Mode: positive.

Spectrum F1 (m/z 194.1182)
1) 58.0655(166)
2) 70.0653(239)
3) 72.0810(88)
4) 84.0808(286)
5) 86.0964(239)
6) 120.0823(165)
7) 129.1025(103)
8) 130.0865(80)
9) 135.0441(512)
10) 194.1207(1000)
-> Precursor loses C3H9N to 135.0441. Low-mass fragments fit 86.0964 C5H12N+, 84.0808 C5H10N+, 72.0810 C4H10N+, 70.0653 C4H8N+, 58.0655 C3H8N+. Formula candidates: C11H16NO2+, score 0.31. Eluted at 0.9 min.

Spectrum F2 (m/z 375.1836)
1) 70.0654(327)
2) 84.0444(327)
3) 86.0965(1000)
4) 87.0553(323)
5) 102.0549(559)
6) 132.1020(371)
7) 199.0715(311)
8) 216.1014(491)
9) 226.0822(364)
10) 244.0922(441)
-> Low-mass fragments fit 102.0549 C4H8NO2+, 87.0553 C3H7N2O+, 86.0965 C5H12N+, 84.0444 C4H6NO+, 70.0654 C4H8N+. Eluted at 1.0 min.

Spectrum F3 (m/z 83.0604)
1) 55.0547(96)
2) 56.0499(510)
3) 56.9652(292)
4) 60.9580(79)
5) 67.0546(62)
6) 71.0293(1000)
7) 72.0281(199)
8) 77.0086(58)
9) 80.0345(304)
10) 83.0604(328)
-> Tentative composition C4H7N2+. The call may need more than this one scan. Much of the strong signal is not assigned to this ion. Eluted at 1.0 min.

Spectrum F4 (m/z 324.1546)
1) 70.0653(215) = C4H8N+
2) 72.0810(104) = C4H10N+
3) 86.0965(151) = C5H12N+
4) 120.0672(163) = C7H8N2+•
5) 120.0808(1000) = C8H10N+
6) 177.1022(703) = C10H13N2O+
7) 178.1058(96)
8) 213.1234(126) = C10H17N2O3+
9) 249.1233(98) = C13H17N2O3+ (loss of C2H5NO2)
10) 306.1439(136) = C15H20N3O4+ (loss of H2O)
-> [M+H]+ of C15H21N3O5; a weak lead is Gly-Phe-Thr, CC(O)C(NC(=O)C(Cc1ccccc1)NC(=O)CN)C(=O)O or something close to it. Eluted at 1.1 min.
Possible structures for C15H21N3O5 [M+H]+ (probability): 59% Gly-Phe-Thr, CC(O)C(NC(=O)C(Cc1ccccc1)NC(=O)CN)C(=O)O; 5% Phe-Gly-Thr, CC(O)C(NC(=O)CNC(=O)C(N)Cc1ccccc1)C(=O)O; 36% other

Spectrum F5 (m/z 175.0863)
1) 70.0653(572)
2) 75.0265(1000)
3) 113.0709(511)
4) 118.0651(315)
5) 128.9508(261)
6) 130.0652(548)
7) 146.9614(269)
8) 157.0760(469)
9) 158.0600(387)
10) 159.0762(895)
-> Likely formula C10H10N2O ([M+H]+, ion C10H11N2O+). Eluted at 1.1 min.

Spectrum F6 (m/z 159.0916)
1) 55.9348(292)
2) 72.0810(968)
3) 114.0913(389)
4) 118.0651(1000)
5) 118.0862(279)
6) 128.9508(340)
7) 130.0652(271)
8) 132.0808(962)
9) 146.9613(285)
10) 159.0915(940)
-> Composition C10H11N2+; not identified further. Eluted at 1.1 min.

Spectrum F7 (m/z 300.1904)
1) 70.0653(1000) = C4H8N+
2) 72.0810(204) = C4H10N+
3) 86.0964(509) = C5H12N+
4) 116.0708(109) = C5H10NO2+
5) 136.0619(120)
6) 141.1023(380) = C7H13N2O+
7) 169.0970(295) = C8H13N2O2+
8) 185.1649(102) = C10H21N2O+
9) 229.1543(734) = C11H21N2O3+ (loss of C3H5NO)
10) 300.1909(170) = precursor
-> [M+H]+ of C14H25N3O4; a weak lead is Ala-Pro-Ile, CCC(C)C(NC(=O)C1CCCN1C(=O)C(C)N)C(=O)O or something close to it. Eluted at 1.1 min.
Possible structures for C14H25N3O4 [M+H]+ (probability): 11% Ala-Pro-Ile, CCC(C)C(NC(=O)C1CCCN1C(=O)C(C)N)C(=O)O; 5% Ala-Pro-Leu, CC(C)CC(NC(=O)C1CCCN1C(=O)C(C)N)C(=O)O; 84% other

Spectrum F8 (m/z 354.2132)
1) 61.0400(132)
2) 110.0713(498) = C5H8N3+
3) 138.1279(130) = C9H16N+
4) 139.1119(458) = C9H15O+
5) 156.0767(735) = C6H10N3O2+
6) 156.1382(300) = C9H18NO+
7) 199.1443(116) = C10H19N2O2+
8) 221.1647(435) = C13H21N2O+
9) 294.1802(202) = C15H24N3O3+ (loss of CH4N2O)
10) 354.2132(1000) = precursor
-> Likely formula C16H27N5O4 ([M+H]+, ion C16H28N5O4+). Eluted at 1.1 min.

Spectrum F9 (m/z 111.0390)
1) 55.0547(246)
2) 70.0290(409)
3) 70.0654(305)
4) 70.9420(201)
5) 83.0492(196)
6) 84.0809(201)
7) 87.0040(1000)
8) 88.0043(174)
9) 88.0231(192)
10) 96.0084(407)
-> Unknown. Eluted at 1.0 min.

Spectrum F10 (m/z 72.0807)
1) 53.0391(31)
2) 55.0547(1000) = C4H7+ (loss of NH3)
3) 56.0499(81) = C3H6N+ (loss of CH4)
4) 56.0580(48)
5) 57.0577(226)
6) 59.5215(111)
7) 60.9580(47)
8) 68.5266(43)
9) 72.0810(907) = precursor
-> Composition C4H10N+; not identified further. Eluted at 1.0 min.

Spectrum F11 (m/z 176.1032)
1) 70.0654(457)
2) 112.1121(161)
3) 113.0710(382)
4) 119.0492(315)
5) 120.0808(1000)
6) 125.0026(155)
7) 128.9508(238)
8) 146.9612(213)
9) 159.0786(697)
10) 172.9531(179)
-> Composition C6H14N3O3+; not identified further. This scan alone may not settle the call. Much of the strong signal is not assigned to this ion. Eluted at 1.0 min.

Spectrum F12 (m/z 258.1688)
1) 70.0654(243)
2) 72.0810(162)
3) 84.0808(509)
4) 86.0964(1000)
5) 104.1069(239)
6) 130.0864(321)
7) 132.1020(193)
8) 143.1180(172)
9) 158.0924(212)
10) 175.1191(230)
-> Low-mass fragments fit 104.1069 C5H14NO+, 86.0964 C5H12N+, 84.0808 C5H10N+, 72.0810 C4H10N+, 70.0654 C4H8N+. Formula candidates: C13H24NO4+, score 0.10. Eluted at 1.0 min.

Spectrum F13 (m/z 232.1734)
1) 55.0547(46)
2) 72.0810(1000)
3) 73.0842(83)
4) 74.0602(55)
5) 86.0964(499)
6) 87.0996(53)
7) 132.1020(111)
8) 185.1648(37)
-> [M+H]+ of C11H22N2O3; a weak lead is H-Ile-Val-OH, CCC(C)C(N)C(=O)NC(C(=O)O)C(C)C or something close to it. The selected precursor is its M+1 isotope peak. Eluted at 1.0 min.

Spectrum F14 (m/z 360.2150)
1) 70.0654(87) = C4H8N+
2) 72.0810(476) = C4H10N+
3) 86.0964(1000) = C5H12N+
4) 133.0608(69) = C4H9N2O3+
5) 148.0605(149) = C5H10NO4+
6) 185.1650(566) = C10H21N2O+
7) 186.1685(87)
8) 199.1807(113) = C11H23N2O+
9) 213.1597(247) = C11H21N2O2+
10) 261.1440(93) = C11H21N2O5+ (loss of C5H9NO)
-> [M+H]+ of C16H29N3O6; a weak lead is Leu-Val-Glu, CC(C)CC(N)C(=O)NC(C(=O)NC(CCC(=O)O)C(=O)O)C(C)C or something close to it. Eluted at 0.9 min.
Possible structures for C16H29N3O6 [M+H]+ (probability): 8% Leu-Val-Glu, CC(C)CC(N)C(=O)NC(C(=O)NC(CCC(=O)O)C(=O)O)C(C)C; 6% Val-Leu-Glu, CC(C)CC(NC(=O)C(N)C(C)C)C(=O)NC(CCC(=O)O)C(=O)O; 86% other

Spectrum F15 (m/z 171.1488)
1) 70.0653(228) = C4H8N+
2) 72.0446(559) = C3H6NO+ (loss of C6H13N)
3) 72.0810(223) = C4H10N+ (loss of C5H9NO)
4) 84.0808(210) = C5H10N+ (loss of C4H9NO)
5) 86.0964(389) = C5H12N+ (loss of C4H7NO)
6) 89.0709(891) = C3H9N2O+ (loss of C6H10)
7) 130.9665(166)
8) 148.9770(494)
9) 150.0142(186)
10) 171.1491(1000) = precursor
-> Likely formula C9H18N2O ([M+H]+, ion C9H19N2O+). Eluted at 0.9 min.

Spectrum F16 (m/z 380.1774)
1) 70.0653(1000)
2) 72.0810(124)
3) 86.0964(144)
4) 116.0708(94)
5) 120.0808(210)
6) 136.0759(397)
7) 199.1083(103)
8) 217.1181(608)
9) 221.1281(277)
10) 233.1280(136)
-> Low-mass fragments fit 120.0808 C8H10N+, 116.0708 C5H10NO2+, 86.0964 C5H12N+, 72.0810 C4H10N+, 70.0653 C4H8N+. Eluted at 0.9 min.

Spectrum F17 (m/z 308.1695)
1) 70.0654(450) = C4H8N+
2) 72.0810(397) = C4H10N+
3) 84.0444(227) = C4H6NO+
4) 84.0808(317) = C5H10N+
5) 86.0965(1000) = C5H12N+
6) 120.0808(355) = C8H10N+
7) 129.1023(245)
8) 146.1178(313) = C7H16NO2+
9) 272.1485(717) = C13H22NO5+ (loss of 2 H2O)
10) 290.1588(691) = C13H24NO6+ (loss of H2O)
-> Tentative composition C13H26NO7+. Eluted at 1.0 min.

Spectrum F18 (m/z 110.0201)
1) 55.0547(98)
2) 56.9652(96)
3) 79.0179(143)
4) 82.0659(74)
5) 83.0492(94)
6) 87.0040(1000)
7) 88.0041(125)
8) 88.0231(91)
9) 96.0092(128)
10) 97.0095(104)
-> Probably not a sample metabolite as such: magnesium adduct ion, MgC2H4N3O+. This scan alone may not settle the call. Eluted at 1.0 min.

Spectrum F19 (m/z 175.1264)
1) 70.0653(79) = C4H8N+
2) 75.0265(1000) = C3H7S+
3) 76.0298(33)
4) 113.0710(69)
5) 125.0026(40)
6) 128.9509(47)
7) 130.0655(67)
8) 158.0600(39)
9) 159.0763(118)
10) 175.1266(296) = precursor
-> Tentative composition C8H19N2S+. Eluted at 1.1 min.

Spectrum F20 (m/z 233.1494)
1) 72.0810(739) = C4H10N+
2) 73.0843(183)
3) 74.0602(1000) = C3H8NO+
4) 84.0808(131) = C5H10N+
5) 86.0965(739) = C5H12N+
6) 87.0997(212)
7) 132.1021(720) = C6H14NO2+
8) 173.1285(132) = C8H17N2O2+ (loss of C2H4O2)
9) 187.1441(151) = C9H19N2O2+ (loss of CH2O2)
10) 233.1533(162)
-> Likely formula C10H20N2O4 ([M+H]+, ion C10H21N2O4+). Class: Carboxylic acids and derivatives. Eluted at 1.1 min.
Possible structures for C10H20N2O4 [M+H]+ (probability): 7% Threonylleucine, CC(C)CC(NC(=O)C(N)C(C)O)C(=O)O; 6% Thr-Ile, CCC(C)C(NC(=O)C(N)C(C)O)C(=O)O; 87% other

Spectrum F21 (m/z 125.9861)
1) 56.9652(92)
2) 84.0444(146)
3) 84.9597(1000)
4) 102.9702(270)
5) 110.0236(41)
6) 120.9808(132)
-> Probably not a sample metabolite as such: calcium adduct ion, CaC3H4NO2+. Eluted at 1.1 min.

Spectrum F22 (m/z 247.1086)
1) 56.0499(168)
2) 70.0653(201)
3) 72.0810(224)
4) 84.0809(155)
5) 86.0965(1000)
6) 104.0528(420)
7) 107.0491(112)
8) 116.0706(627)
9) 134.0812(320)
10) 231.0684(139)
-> Low-mass fragments fit 84.0809 C5H10N+, 72.0810 C4H10N+, 70.0653 C4H8N+, 56.0499 C3H6N+. Eluted at 0.9 min.

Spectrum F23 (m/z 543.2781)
1) 70.0654(924) = C4H8N+
2) 86.0964(322) = C5H12N+
3) 187.0715(146)
4) 204.0987(219) = C7H14N3O4+
5) 212.1031(362) = C9H14N3O3+
6) 215.1391(143) = C10H19N2O3+
7) 284.1235(197) = C12H18N3O5+
8) 301.1497(1000)
9) 302.1530(160)
10) 543.2789(101) = precursor
-> Likely formula C23H38N6O9 ([M+H]+, ion C23H39N6O9+). Eluted at 1.0 min.

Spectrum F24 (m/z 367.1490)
1) 70.0654(293) = C4H8N+
2) 110.0713(289)
3) 130.0654(254) = C9H8N+
4) 144.0809(315) = C10H10N+
5) 146.0602(440) = C9H8NO+
6) 156.0808(325) = C11H10N+
7) 188.0707(968) = C11H10NO2+
8) 229.0970(1000) = C13H13N2O2+
9) 332.1181(412)
10) 349.1393(453) = C17H21N2O6+ (loss of H2O)
-> [M+H]+ of C17H22N2O7; probably 1-beta-D-Glucopyranosyl-L-tryptophan, NC(Cc1cn(C2OC(CO)C(O)C(O)C2O)c2ccccc12)C(=O)O or a near isomer. Eluted at 1.1 min.
Possible structures for C17H22N2O7 [M+H]+ (probability): 30% Tryptophan 2-C-mannoside, NC(Cc1c(C2OC(CO)C(O)C(O)C2O)[nH]c2ccccc12)C(=O)O; 22% 1-beta-D-Glucopyranosyl-L-tryptophan, NC(Cc1cn(C2OC(CO)C(O)C(O)C2O)c2ccccc12)C(=O)O; 3% O=C(O)C1Cc2c([nH]c3ccccc23)C(C(O)C(O)C(O)C(O)CO)N1; 45% other

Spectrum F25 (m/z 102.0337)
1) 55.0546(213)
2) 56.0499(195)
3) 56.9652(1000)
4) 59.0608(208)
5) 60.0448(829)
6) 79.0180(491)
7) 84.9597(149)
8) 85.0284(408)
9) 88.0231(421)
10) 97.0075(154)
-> Not annotated. Eluted at 1.1 min.

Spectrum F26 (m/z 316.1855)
1) 60.0448(117) = C2H6NO+
2) 70.0653(1000) = C4H8N+
3) 72.0810(79) = C4H10N+
4) 86.0964(406) = C5H12N+
5) 132.1019(149) = C6H14NO2+
6) 157.0970(628) = C7H13N2O2+
7) 185.0921(375) = C8H13N2O3+
8) 229.1544(660) = C11H21N2O3+ (loss of C3H5NO2)
9) 230.1582(103)
10) 316.1859(186) = precursor
-> [M+H]+ of C14H25N3O5; a weak lead is Ser-Pro-Ile, CCC(C)C(NC(=O)C1CCCN1C(=O)C(N)CO)C(=O)O or something close to it. Eluted at 1.1 min.
Possible structures for C14H25N3O5 [M+H]+ (probability): 54% Ser-Pro-Ile, CCC(C)C(NC(=O)C1CCCN1C(=O)C(N)CO)C(=O)O; 10% Ser-Pro-Leu, CC(C)CC(NC(=O)C1CCCN1C(=O)C(N)CO)C(=O)O; 36% other

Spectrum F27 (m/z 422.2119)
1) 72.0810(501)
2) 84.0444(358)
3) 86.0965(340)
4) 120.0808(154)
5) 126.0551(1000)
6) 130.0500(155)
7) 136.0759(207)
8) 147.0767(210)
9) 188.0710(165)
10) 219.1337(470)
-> Precursor loses C8H13NO5 to 219.1337. Low-mass fragments fit 130.0500 C5H8NO3+, 120.0808 C8H10N+, 86.0965 C5H12N+, 84.0444 C4H6NO+, 72.0810 C4H10N+. Eluted at 1.0 min.

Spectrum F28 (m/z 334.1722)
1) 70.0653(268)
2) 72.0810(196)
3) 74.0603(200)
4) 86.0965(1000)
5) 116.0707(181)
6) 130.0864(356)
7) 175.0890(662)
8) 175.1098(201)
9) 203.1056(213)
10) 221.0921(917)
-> Low-mass fragments fit 116.0707 C5H10NO2+, 86.0965 C5H12N+, 74.0603 C3H8NO+, 72.0810 C4H10N+, 70.0653 C4H8N+. Eluted at 1.0 min.

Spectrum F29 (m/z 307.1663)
1) 70.0654(222) = C4H8N+
2) 72.0810(321) = C4H10N+
3) 84.0808(1000) = C5H10N+
4) 86.0964(477) = C5H12N+
5) 120.0809(773) = C8H10N+
6) 191.1180(402) = C11H15N2O+
7) 215.1389(696) = C10H19N2O3+ (loss of C6H4O)
8) 243.1698(757)
9) 272.1485(329)
10) 307.1678(223) = precursor
-> Tentative composition C16H23N2O4+. The call may need more than this one scan. Eluted at 1.1 min.

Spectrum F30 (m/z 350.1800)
1) 70.0654(51) = C4H8N+
2) 75.0555(64)
3) 86.0964(50) = C5H12N+
4) 120.0808(141) = C8H10N+
5) 148.1332(68) = C7H18NO2+
6) 169.0606(54)
7) 186.0877(52)
8) 218.1386(60) = C10H20NO4+
9) 290.1590(111) = C13H24NO6+ (loss of C2H4O2)
10) 350.1806(1000) = precursor
-> Tentative composition C15H28NO8+. Eluted at 1.1 min.

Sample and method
Organism: Mus musculus
MS platform: Q-Exactive
Preparation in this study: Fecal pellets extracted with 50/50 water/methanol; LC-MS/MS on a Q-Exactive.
Cage: 7
Dose: 6 weeks
Material: feces
Latitude and longitude as deposited: 32.84 N, 117.26 W
Treatment: room air control
Extract: 50/50 water/methanol
Genotype: LDLR knockout
Medium: high-fat diet
Time: collection 13
Setting: On counter
Dataset: Mouse Fecal Metabolites
Tags: Mouse, Fecal, Feces
